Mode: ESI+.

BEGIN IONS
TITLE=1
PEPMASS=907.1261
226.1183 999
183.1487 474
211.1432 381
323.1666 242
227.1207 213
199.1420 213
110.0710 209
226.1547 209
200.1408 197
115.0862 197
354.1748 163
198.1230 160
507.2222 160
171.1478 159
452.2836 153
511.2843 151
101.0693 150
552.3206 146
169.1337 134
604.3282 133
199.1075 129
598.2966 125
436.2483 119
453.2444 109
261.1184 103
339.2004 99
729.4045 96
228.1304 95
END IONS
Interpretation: Fragments with one fitting formula: 169.1337 C9H17N2O+, 115.0862 C5H11N2O+, 110.0710 C5H8N3+. Retention 5.0 min.

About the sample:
Organism or sample type: Homo sapiens
Acquired on: maXis
Sample metadata: material: breast milk; extract: methanol-water (4:1); method: positive ESI, C18 RP-UPLC, maXis Impact, 10 uL injection; clinical group: healthy
Keywords: breast milk, GNPS, SEED CMI
